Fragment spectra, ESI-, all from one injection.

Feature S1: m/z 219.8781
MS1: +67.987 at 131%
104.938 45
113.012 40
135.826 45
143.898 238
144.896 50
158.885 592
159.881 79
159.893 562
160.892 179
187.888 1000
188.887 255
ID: Reads as inorganic or metal-containing ion. Retention 2099 s. Collision energy 21.5.

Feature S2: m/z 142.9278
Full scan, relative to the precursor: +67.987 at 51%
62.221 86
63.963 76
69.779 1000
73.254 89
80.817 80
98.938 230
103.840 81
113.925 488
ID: Reads as inorganic or metal-containing ion. A better scan would help confirm this. Retention 2096 s. Collision energy 21.5.

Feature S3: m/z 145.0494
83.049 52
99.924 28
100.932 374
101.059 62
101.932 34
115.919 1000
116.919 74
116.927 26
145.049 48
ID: Reads as inorganic or metal-containing ion. The spectrum may be mixed. Retention 2102 s. Collision energy 21.5.

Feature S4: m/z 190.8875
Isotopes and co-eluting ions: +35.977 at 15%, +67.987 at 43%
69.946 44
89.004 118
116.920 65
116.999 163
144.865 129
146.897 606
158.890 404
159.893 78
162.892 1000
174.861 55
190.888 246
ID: Reads as inorganic or metal-containing ion. Retention 2097 s. Collision energy 21.5.

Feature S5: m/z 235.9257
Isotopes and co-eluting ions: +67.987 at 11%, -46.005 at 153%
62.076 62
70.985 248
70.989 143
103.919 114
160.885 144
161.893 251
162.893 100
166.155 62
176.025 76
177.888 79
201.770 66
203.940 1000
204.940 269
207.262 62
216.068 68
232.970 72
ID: Reads as inorganic or metal-containing ion. Retention 2098 s. Collision energy 21.5.

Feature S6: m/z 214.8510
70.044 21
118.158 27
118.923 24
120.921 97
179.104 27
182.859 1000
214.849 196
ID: Reads as inorganic or metal-containing ion. A better scan would help confirm this. The spectrum may be mixed. Retention 2096 s. Collision energy 21.5.

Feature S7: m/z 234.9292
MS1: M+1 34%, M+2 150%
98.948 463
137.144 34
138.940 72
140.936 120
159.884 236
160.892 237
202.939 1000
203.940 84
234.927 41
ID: Reads as inorganic or metal-containing ion. Retention 2097 s. Collision energy 21.5.

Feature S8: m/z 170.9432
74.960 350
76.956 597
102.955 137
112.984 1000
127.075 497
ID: Reads as inorganic or metal-containing ion. The spectrum may be mixed. Retention 2096 s. Collision energy 21.5.

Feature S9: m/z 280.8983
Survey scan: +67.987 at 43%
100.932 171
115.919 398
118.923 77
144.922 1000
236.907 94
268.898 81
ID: Reads as inorganic or metal-containing ion. Retention 2101 s. Collision energy 21.5.

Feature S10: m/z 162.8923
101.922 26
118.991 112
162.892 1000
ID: Reads as inorganic or metal-containing ion. A better scan would help confirm this. Retention 2100 s. Collision energy 21.5.

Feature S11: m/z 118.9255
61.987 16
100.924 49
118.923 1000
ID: Reads as inorganic or metal-containing ion. A better scan would help confirm this. The spectrum may be mixed. Retention 2099 s. Collision energy 21.5.

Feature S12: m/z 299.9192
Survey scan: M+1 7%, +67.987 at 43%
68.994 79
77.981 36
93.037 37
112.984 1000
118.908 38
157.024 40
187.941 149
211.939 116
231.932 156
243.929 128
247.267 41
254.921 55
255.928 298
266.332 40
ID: Reads as inorganic or metal-containing ion. Retention 2097 s. Collision energy 21.5.

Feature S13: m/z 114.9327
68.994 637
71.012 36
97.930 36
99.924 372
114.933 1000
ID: Reads as inorganic or metal-containing ion. A better scan would help confirm this. The spectrum may be mixed. Retention 2095 s. Collision energy 21.5.

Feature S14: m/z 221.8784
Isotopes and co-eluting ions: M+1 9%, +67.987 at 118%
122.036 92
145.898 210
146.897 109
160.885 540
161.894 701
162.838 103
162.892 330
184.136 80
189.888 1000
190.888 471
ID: Reads as inorganic or metal-containing ion. Retention 2099 s. Collision energy 21.5.

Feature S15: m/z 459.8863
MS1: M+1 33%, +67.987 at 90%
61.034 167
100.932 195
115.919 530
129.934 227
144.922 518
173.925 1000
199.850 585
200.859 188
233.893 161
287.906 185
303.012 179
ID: Reads as inorganic or metal-containing ion. Retention 2097 s. Collision energy 21.5.

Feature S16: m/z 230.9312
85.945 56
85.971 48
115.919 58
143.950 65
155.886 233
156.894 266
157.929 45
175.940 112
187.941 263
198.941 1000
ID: Reads as inorganic or metal-containing ion. Retention 2098 s. Collision energy 21.5.

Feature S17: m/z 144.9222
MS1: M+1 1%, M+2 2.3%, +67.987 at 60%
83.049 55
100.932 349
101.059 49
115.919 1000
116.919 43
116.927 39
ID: Reads as inorganic or metal-containing ion. Retention 2098 s. Collision energy 21.5.

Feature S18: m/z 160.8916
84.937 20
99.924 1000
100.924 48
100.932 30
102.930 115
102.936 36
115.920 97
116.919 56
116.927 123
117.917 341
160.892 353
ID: Reads as inorganic or metal-containing ion. The spectrum may be mixed. Retention 2101 s. Collision energy 21.5.

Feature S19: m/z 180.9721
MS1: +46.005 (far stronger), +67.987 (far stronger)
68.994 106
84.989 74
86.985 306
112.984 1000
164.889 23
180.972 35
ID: Reads as inorganic or metal-containing ion. Retention 2102 s. Collision energy 21.5.

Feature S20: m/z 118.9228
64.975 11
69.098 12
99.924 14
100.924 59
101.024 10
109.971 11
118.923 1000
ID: Reads as inorganic or metal-containing ion. Retention 2101 s. Collision energy 21.5.

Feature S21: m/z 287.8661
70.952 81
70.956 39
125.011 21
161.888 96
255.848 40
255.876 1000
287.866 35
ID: Reads as inorganic or metal-containing ion. A better scan would help confirm this. Retention 2101 s. Collision energy 21.5.

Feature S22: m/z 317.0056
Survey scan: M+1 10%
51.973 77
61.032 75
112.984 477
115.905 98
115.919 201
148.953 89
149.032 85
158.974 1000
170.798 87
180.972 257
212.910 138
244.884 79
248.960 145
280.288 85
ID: Reads as inorganic or metal-containing ion. Retention 2103 s. Collision energy 21.5.

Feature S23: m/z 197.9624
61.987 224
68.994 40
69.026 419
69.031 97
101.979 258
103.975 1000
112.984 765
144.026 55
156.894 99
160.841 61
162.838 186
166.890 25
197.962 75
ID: Reads as inorganic or metal-containing ion. Retention 2100 s. Collision energy 21.5.

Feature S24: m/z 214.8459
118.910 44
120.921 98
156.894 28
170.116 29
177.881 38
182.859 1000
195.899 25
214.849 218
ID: Reads as inorganic or metal-containing ion. A better scan would help confirm this. The spectrum may be mixed. Retention 2098 s. Collision energy 21.5.

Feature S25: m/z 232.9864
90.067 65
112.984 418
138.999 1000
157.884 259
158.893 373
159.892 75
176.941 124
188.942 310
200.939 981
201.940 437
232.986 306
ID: Reads as inorganic or metal-containing ion. The spectrum may be mixed. Retention 2100 s. Collision energy 21.5.

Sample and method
Organism: Solanum lycopersicum
Instrument: Thermo Q Exactive Plus Orbitrap
Preparation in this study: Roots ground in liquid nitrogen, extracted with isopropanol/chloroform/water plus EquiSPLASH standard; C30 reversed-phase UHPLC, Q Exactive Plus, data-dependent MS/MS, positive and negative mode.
Strain: Moneymaker
Treatment: hypoxia (48 h waterlogging)
Material: roots
Method: C30 reversed phase, negative mode
Extract: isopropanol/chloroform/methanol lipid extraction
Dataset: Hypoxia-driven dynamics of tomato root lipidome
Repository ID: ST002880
